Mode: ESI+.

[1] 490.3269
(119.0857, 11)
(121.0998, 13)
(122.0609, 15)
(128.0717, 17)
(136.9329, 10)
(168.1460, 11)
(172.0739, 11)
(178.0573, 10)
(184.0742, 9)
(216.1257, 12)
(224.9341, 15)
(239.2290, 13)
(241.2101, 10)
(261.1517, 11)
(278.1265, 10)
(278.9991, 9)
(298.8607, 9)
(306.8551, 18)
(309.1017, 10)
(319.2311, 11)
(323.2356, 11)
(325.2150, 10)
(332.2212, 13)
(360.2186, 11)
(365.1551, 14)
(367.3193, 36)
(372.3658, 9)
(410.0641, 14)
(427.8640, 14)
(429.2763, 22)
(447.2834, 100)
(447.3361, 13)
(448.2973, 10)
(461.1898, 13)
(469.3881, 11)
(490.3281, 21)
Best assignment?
Small ions: 119.0857 C9H11+. Tentative formulas, best first: C25H49NO6P+, score 0.09. Elutes at 450 s.

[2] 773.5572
(52.0410, 8)
(105.0641, 8) C3H9N2O2+
(121.1009, 9) C9H13+
(123.1130, 9)
(124.9972, 10) C4HN2O3+
(131.0860, 10) C10H11+
(164.0141, 12)
(170.9624, 11)
(178.9312, 10)
(184.0735, 100)
(185.0723, 8)
(206.8869, 8)
(210.1305, 9)
(243.1717, 10) C17H23O+
(264.2611, 9)
(339.1449, 8) C16H24N2O4P+
(340.2000, 9)
(341.3045, 8)
(364.9048, 8)
(397.3163, 8) C19H46N2O4P+
(465.3918, 9)
(517.2834, 9) C28H42N2O5P+
(518.3237, 8)
(616.5524, 8)
(630.4801, 9)
(630.5464, 10)
(633.4984, 10)
(634.6397, 8)
(636.5842, 10)
(648.4957, 11)
(657.6038, 8)
(675.5609, 8)
(757.5245, 9) C44H74N2O6P+ (CH4 lost)
(771.5448, 14)
(771.5587, 17)
(773.5527, 46) precursor
Best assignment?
Tentatively the lipid SM 40:8;O2 (C45H77N2O6P, [M+H]+). Elutes at 657 s.

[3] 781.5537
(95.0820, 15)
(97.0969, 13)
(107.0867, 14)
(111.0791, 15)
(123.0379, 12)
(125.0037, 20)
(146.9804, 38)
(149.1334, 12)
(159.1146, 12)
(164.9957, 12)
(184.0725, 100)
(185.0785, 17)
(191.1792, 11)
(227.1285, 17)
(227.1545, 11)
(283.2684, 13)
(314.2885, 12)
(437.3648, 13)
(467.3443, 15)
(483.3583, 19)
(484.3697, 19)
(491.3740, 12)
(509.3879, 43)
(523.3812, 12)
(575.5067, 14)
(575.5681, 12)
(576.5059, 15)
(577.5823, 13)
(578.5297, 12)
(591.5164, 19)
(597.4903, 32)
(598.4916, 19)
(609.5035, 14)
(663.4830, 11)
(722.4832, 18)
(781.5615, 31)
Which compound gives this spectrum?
Precursor loses C3H9N to 722.4832. Small ions: 149.1334 C11H17+. Elutes at 711 s.

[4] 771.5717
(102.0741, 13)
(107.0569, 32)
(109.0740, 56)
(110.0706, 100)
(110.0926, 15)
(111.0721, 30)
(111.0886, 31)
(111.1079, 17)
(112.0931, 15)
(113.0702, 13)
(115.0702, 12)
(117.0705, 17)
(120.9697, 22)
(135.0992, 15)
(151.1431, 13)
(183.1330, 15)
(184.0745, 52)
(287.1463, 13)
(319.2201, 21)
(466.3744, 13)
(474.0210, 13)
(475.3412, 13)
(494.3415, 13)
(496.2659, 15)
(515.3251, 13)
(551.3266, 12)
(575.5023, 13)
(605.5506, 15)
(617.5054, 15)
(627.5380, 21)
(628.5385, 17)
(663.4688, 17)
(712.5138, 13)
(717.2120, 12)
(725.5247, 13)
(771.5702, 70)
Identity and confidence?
Precursor loses C2H6O to 725.5247. Small ions: 117.0705 C9H9+. Elutes at 774 s.

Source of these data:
Source given for the study: Homo sapiens
MS platform: maXis
Preparation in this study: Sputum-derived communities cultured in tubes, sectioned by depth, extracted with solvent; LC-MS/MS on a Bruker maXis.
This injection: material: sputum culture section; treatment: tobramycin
Project: 3D WinCF Tubes
MassIVE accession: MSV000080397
